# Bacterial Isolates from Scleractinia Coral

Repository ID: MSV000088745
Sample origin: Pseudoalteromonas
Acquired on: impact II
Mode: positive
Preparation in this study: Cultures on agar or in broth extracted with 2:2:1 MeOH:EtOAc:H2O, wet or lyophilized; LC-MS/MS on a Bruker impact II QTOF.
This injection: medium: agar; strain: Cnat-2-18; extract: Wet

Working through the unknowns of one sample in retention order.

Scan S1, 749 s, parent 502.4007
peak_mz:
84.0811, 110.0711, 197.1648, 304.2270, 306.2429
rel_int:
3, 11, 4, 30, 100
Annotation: Tentatively CCc1cccc(C(O)(CCCCOC)C2CCCN(C(=O)NC(CNC)CC3CCCCC3)C2)c1 or a related isomer (C30H51N3O3, [M+H]+).
Ranked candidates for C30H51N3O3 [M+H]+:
  CCc1cccc(C(O)(CCCCOC)C2CCCN(C(=O)NC(CNC)CC3CCCCC3)C2)c1 0.22
  CNCC(CC1CCCCC1)NC(=O)N1CCCC(C(O)(CCCCOC)c2cc(C)ccc2C)C1 0.04
  not listed 0.74
Peak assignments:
  110.0711: C5H8N3+
  304.2270: C19H30NO2+
  306.2429: C19H32NO2+

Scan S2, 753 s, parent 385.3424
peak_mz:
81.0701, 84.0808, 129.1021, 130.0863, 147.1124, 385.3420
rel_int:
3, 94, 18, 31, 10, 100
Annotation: [M+H]+ of C22H44N2O3; probably Lys-C16:0, CCCCCCCCCCCCCCCC(=O)NC(CCCCN)C(=O)O or a near isomer.
Ranked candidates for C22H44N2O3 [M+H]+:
  Lys-C16:0, CCCCCCCCCCCCCCCC(=O)NC(CCCCN)C(=O)O 0.76
  2-amino-6-(hexadecanoylamino)hexanoic acid, CCCCCCCCCCCCCCCC(=O)NCCCCC(N)C(=O)O 0.04
  not listed 0.20
Peak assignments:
  84.0808: C5H10N+
  129.1021: C6H13N2O+
  130.0863: C6H12NO2+
  147.1124: C6H15N2O2+
  385.3420: C22H45N2O3+ precursor

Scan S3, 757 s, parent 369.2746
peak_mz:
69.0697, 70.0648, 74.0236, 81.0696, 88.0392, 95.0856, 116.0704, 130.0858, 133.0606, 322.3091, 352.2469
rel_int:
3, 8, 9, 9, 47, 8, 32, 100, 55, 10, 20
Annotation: A weak lead: FA 16:1 amide of asparagine, C20H36N2O4, [M+H]+.
Peak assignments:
  70.0648: C4H8N+
  74.0236: C2H4NO2+
  81.0696: C6H9+
  88.0392: C3H6NO2+
  95.0856: C7H11+
  116.0704: C5H10NO2+
  130.0858: C6H12NO2+
  133.0606: C4H9N2O3+
  352.2469: C20H34NO4+ (loss of NH3)
